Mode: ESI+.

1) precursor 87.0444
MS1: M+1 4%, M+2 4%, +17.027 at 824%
major: 69.034 [C4H5O+] / 87.044 [C4H7O2+ (precursor)]
moderate: 68.050 / 70.037 / 71.013 [C3H3O2+]
minor: 58.066 / 69.071 / 70.029
Result: Ion formula probably C4H7O2+. Eluted at 1.5 min. CE 30.

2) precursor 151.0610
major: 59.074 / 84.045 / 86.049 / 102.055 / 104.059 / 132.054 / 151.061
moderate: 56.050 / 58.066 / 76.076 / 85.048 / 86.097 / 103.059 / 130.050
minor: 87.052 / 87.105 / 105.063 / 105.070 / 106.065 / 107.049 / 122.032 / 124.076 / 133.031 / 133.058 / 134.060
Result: Low-mass fragments fit 102.055 C4H8NO2+, 84.045 C4H6NO+, 58.066 C3H8N+. Possible markers: 84.045 (glutamate or glutamine fragment). Eluted at 1.5 min. CE 30.

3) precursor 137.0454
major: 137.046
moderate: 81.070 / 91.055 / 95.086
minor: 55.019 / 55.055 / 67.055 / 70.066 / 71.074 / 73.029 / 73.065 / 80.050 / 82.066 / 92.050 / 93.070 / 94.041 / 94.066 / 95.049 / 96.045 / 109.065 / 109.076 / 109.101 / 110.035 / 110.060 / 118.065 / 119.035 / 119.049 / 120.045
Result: The ion is C5H5N4O+. Eluted at 1.5 min. CE 30.

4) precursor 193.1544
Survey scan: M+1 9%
major: 118.086 [C5H12NO2+]
minor: 76.076 [C3H10NO+] / 119.090
Result: Ion formula probably C8H21N2O3+. This ion alone may not settle the call. Eluted at 1.5 min. CE 30.

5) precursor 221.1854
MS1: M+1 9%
major: 104.107 [C5H14NO+]
minor: 105.110
Result: Ion formula probably C10H25N2O3+. This ion alone may not settle the call. Eluted at 1.5 min. CE 30.

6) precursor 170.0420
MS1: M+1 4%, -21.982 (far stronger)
major: 84.045 [C4H6NO+] / 89.071 / 124.087 / 130.050 [C5H8NO3+] / 152.032 [C5H7NNaO3+] / 170.042 [C5H9NNaO4+ (precursor)]
moderate: 70.066 / 72.045 [C3H6NO+] / 109.076 / 124.016 / 124.076 / 152.071
minor: 83.086 / 84.081 / 111.044 / 124.006 / 126.055 / 142.086 / 151.087
Result: Tentatively glutamic acid, NC(CCC(=O)O)C(=O)O (C5H9NO4, [M+Na]+). Eluted at 1.5 min. CE 30.
Ranked candidates for C5H9NO4 [M+Na]+: glutamic acid, NC(CCC(=O)O)C(=O)O 0.53; N-acetylserine, CC(=O)NC(CO)C(=O)O 0.04; not listed 0.43

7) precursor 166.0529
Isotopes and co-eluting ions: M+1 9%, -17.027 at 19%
major: 74.024 [C2H4NO2+] / 75.027 / 120.081 / 149.025
moderate: 56.050 [C3H6N+] / 102.055 [C4H8NO2+ (piece *CCC(N)C(=O)O)] / 166.052 [C5H12NO3S+ (precursor)]
minor: 69.034 / 74.061 / 108.044 / 121.065 / 121.084 / 126.022 / 138.055
Result: Likely Methionine sulfoxide, C[S+]([O-])CCC(N)C(=O)O (C5H11NO3S, [M+H]+). Likely class: Carboxylic acids and derivatives. Eluted at 1.5 min. CE 30.
Ranked candidates for C5H11NO3S [M+H]+: Methionine sulfoxide, C[S+]([O-])CCC(N)C(=O)O 0.86; not listed 0.14

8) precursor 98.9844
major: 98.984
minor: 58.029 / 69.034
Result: Ion formula probably H4O4P+. May be an in-source fragment. Eluted at 1.5 min. CE 30.

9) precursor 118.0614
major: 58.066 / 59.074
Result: The ion is C3H8N3O2+. A better scan would help confirm this. The spectrum may be mixed. Eluted at 1.5 min. CE 30.

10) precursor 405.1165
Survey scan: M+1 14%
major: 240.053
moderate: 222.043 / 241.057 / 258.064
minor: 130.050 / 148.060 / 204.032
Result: Candidate ion formulas, none certain: C14H22N4O8P+ (100% of fragment height); C12H25N2O11S+ (100% of fragment height). If right, neutral C14H21N4O8P, [M+H]+. Assuming C14H22N4O8P+: fragment formulas: 258.064 C9H13N3O4P+, 240.053 C9H11N3O3P+, 148.060 C5H10NO4+. Eluted at 1.5 min. CE 30.

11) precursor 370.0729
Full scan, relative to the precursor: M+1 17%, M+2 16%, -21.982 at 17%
major: 122.027 [C3H8NO2S+] / 151.983 / 241.031 [C6H13N2O4S2+]
moderate: 74.024 [C2H4NO2+] / 84.045 [C4H6NO+] / 120.011 [C3H6NO2S+] / 130.050 [C5H8NO3+] / 153.999 / 177.999 / 186.022 [C7H8NO3S+] / 195.026 / 231.043 [C8H11N2O4S+] / 249.054 [C8H13N2O5S+]
minor: 88.040 / 91.058 / 114.066 [C4H8N3O+] / 148.061 / 152.987 / 199.071 [C8H11N2O4+] / 232.027 / 242.033 / 251.069 / 307.042 [C10H15N2O5S2+]
Result: Tentatively NC(CCC(=O)NC(CSSCC(N)C(=O)O)C(=O)O)C(=O)O (C11H19N3O7S2, [M+H]+). Likely class: Carboxylic acids and derivatives. Eluted at 1.5 min. CE 30.
Ranked candidates for C11H19N3O7S2 [M+H]+: NC(CCC(=O)NC(CSSCC(N)C(=O)O)C(=O)O)C(=O)O 0.61; not listed 0.39

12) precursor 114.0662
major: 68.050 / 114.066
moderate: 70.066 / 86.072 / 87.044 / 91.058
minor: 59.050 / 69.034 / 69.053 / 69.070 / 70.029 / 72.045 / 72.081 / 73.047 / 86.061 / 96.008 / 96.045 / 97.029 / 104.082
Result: Ion C4H8N3O+, likely [M+H]+ of C4H7N3O; structure open. Eluted at 1.5 min. CE 30.

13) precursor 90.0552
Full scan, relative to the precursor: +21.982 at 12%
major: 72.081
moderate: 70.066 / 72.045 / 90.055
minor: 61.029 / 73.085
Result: The ion is C3H8NO2+. May be an in-source fragment. Much of the strong signal is not assigned to this ion. Eluted at 1.6 min. CE 30.

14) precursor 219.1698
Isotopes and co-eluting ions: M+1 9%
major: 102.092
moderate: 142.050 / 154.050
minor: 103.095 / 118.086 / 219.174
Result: Low-mass fragments fit 102.092 C5H12NO+. Candidate ion formulas, none certain: C10H23N2O3+ (66% of fragment height). Eluted at 1.6 min. CE 30.

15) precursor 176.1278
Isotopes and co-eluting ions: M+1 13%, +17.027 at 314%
major: 176.128 [C8H18NO3+ (precursor)]
moderate: 60.056 / 60.081 [C3H10N+] / 70.066 [C4H8N+] / 88.040 [C3H6NO2+] / 99.044 [C5H7O2+] / 113.071 / 116.071 [C5H10NO2+] / 117.055 [C5H9O3+] / 159.076
minor: 60.045 [C2H6NO+] / 112.076 [C6H10NO+] / 114.055 [C5H8NO2+] / 115.087 / 116.034 / 128.070 [C6H10NO2+] / 128.951 / 129.074 / 130.064 / 130.098 / 131.045 / 134.045 / 145.028 / 146.961 / 148.097 [C6H14NO3+] / 153.955 / 158.056 / 158.081
Result: Ion C8H18NO3+, likely [M+H]+ of C8H17NO3; structure open. Eluted at 1.6 min. CE 30.

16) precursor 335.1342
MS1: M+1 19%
major: 289.129 [C14H17N4O3+] / 335.134 [C15H19N4O5+ (precursor)]
moderate: 228.113 [C13H14N3O+] / 244.108 [C13H14N3O2+] / 245.140 [C13H17N4O+] / 261.110 / 274.119 [C14H16N3O3+] / 290.112 / 290.135
minor: 98.985 / 213.103 / 215.105 / 217.120 / 229.096 / 230.128 / 246.122 / 262.118 / 291.145
Result: Ion formula probably C15H19N4O5+. A better scan would help confirm this. Eluted at 1.6 min. CE 30.

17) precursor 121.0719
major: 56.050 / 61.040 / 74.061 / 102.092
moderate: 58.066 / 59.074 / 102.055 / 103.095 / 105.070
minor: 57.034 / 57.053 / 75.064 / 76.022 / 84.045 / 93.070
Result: Ion formula probably C2H9N4O2+. The call may need more than this one scan. The spectrum may be mixed. Eluted at 1.6 min. CE 30.

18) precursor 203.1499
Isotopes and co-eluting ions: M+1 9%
major: 88.087 [C3H10N3+] / 116.071 [C5H10NO2+] / 158.129 [C7H16N3O+] / 203.150 [C8H19N4O2+ (precursor)]
moderate: 70.066 [C4H8N+] / 138.055 / 158.092 [C6H12N3O2+]
minor: 60.045 [C2H6NO+] / 71.061 [C3H7N2+] / 72.081 [C4H10N+] / 84.045 [C4H6NO+] / 97.029 / 98.060 / 115.087 [C5H11N2O+] / 117.074 / 126.055 / 133.097 [C5H13N2O2+] / 144.065 / 158.081 / 168.065 / 172.108 [C7H14N3O2+] / 186.076
Result: Tentatively Symmetric dimethylarginine, CN=C(NC)NCCCC(N)C(=O)O (C8H18N4O2, [M+H]+). Likely class: Carboxylic acids and derivatives. Eluted at 1.6 min. CE 30.
Ranked candidates for C8H18N4O2 [M+H]+: Symmetric dimethylarginine, CN=C(NC)NCCCC(N)C(=O)O 0.52; N,N-dimethylarginine, [H]N=C(NCCCC(N)C(=O)O)N(C)C 0.12; not listed 0.36

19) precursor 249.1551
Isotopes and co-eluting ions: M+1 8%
major: 118.086 [C5H12NO2+] / 132.102 [C6H14NO2+]
minor: 119.090 / 132.077 [C4H10N3O2+] / 133.105
Result: Ion formula probably C9H21N4O4+. Eluted at 1.6 min. CE 30.

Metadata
Organism: Mus musculus
Mass spectrometer: Thermo Q Exactive Orbitrap
Run details: treatment: sham surgery; strain: C57BL/6; time: day 21 after surgery; method: positive mode; material: kidney
Data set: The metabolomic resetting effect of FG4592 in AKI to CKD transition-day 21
